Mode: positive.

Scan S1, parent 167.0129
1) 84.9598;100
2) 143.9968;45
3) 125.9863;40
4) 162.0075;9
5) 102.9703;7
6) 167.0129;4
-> Reads as inorganic or metal-containing ion. Estimated probability 0.80. RT 17.9 min.

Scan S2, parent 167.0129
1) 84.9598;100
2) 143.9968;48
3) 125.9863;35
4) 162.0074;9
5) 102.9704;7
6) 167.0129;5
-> Reads as inorganic or metal-containing ion. Estimated probability 0.80. RT 20.1 min.

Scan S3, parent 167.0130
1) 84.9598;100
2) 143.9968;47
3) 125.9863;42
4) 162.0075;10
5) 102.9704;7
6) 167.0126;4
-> Reads as inorganic or metal-containing ion. Estimated probability 0.80. RT 14.8 min.

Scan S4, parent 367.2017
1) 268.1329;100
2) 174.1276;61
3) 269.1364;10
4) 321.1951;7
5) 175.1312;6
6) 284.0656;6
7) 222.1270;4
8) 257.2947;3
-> Best ion formula, uncertain: C22H27N2O3+. A better scan would help confirm this. Estimated probability 0.66. RT 16.7 min.
Fragment ions: 268.1329: C17H18NO2+ (loss of C5H9NO) | 174.1276: C12H16N+

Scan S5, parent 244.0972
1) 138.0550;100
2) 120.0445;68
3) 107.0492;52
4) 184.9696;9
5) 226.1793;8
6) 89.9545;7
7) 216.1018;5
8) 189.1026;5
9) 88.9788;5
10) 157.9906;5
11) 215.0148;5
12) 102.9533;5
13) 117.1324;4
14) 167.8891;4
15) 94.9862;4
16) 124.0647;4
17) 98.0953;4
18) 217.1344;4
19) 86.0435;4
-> Formula candidates: C14H14NO3+ (45% of fragment height). If right, neutral C14H13NO3, [M+H]+. Under C14H14NO3+: peaks explained: 216.1018 C13H14NO2+, 138.0550 C7H8NO2+, 120.0445 C7H6NO+, 107.0492 C7H7O+. RT 14.3 min.

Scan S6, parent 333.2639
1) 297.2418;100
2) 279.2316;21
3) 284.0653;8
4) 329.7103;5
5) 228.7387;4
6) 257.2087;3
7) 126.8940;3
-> Formula candidates: C18H37O5+ (36% of fragment height). Mass differences fit 2 H2O to 297.2418, 3 H2O to 279.2316. RT 13.3 min.

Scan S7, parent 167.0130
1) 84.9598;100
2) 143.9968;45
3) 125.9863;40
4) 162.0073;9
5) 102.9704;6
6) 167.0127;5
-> Reads as inorganic or metal-containing ion. Estimated probability 0.80. RT 18.7 min.

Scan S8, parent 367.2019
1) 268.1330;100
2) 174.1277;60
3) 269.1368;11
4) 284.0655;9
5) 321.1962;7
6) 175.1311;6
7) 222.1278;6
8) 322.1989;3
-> Formula candidates: C22H27N2O3+ (47% of fragment height). RT 16.2 min.

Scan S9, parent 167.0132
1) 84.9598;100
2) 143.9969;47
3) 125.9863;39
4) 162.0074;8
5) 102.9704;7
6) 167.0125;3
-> Reads as inorganic or metal-containing ion. Estimated probability 0.80. RT 20.6 min.

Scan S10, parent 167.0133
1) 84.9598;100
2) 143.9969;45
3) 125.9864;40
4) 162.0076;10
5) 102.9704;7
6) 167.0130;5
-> Reads as inorganic or metal-containing ion. Estimated probability 0.80. RT 21.3 min.

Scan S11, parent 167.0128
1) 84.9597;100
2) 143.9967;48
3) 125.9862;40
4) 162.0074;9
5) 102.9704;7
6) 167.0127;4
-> Reads as inorganic or metal-containing ion. Estimated probability 0.80. RT 19.3 min.

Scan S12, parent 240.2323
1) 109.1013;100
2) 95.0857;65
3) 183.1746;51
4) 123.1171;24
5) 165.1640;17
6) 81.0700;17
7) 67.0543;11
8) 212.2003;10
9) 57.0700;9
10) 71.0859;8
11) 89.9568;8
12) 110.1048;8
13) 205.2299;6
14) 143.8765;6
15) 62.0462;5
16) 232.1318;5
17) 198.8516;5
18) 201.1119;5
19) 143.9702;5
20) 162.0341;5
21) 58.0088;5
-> Best ion formula, uncertain: C15H30NO+. Estimated probability 0.60. RT 16.4 min.
Fragment ions: 183.1746: C12H23O+ (loss of C3H7N) | 165.1640: C12H21+ (loss of C3H9NO) | 123.1171: C9H15+ | 109.1013: C8H13+ | 95.0857: C7H11+ | 81.0700: C6H9+ | 71.0859: C5H11+ | 67.0543: C5H7+ | 57.0700: C4H9+

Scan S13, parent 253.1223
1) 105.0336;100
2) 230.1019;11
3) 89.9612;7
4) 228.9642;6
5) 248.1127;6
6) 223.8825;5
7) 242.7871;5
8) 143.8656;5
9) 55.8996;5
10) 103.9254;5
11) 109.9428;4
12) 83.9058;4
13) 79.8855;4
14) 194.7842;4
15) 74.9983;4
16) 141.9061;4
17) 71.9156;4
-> Best ion formula, uncertain: C17H17O2+. A better scan would help confirm this. Estimated probability 0.79. RT 19.8 min.
Fragment ions: 105.0336: C7H5O+

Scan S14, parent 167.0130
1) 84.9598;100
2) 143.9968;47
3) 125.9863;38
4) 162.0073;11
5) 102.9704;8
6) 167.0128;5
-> Reads as inorganic or metal-containing ion. Estimated probability 0.80. RT 16.6 min.

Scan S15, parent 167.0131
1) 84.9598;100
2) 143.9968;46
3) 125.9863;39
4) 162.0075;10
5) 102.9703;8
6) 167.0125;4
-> Reads as inorganic or metal-containing ion. Estimated probability 0.80. RT 13.6 min.

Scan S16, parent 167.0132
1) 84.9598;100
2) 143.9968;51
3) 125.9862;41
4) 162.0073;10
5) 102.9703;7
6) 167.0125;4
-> Reads as inorganic or metal-containing ion. Estimated probability 0.80. RT 15.5 min.

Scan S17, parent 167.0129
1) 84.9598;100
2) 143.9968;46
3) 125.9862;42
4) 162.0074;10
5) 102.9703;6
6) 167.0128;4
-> Reads as inorganic or metal-containing ion. Estimated probability 0.80. RT 16.0 min.

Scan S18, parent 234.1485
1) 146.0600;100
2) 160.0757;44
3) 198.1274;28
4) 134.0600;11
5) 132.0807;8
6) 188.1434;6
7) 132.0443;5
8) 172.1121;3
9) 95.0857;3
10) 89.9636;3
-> Best ion formula, uncertain: C14H20NO2+. Estimated probability 0.83. RT 21.8 min.
Fragment ions: 198.1274: C14H16N+ (loss of 2 H2O) | 188.1434: C13H18N+ (loss of CH2O2) | 160.0757: C10H10NO+ (loss of C4H10O) | 146.0600: C9H8NO+ (loss of C5H12O) | 134.0600: C8H8NO+ | 132.0807: C9H10N+ | 132.0443: C8H6NO+

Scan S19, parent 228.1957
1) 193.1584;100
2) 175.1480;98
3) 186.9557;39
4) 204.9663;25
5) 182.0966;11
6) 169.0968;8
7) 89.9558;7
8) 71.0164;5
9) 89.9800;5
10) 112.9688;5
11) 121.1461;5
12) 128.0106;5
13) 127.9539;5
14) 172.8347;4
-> Best ion formula, uncertain: C13H26NO2+. Estimated probability 0.52. RT 15.2 min.
Fragment ions: 193.1584: C13H21O+ (loss of H2O + NH3) | 175.1480: C13H19+ (loss of 2 H2O + NH3)

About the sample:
Source: Rhodococcus erythropolis
Strain: KRD175
Study: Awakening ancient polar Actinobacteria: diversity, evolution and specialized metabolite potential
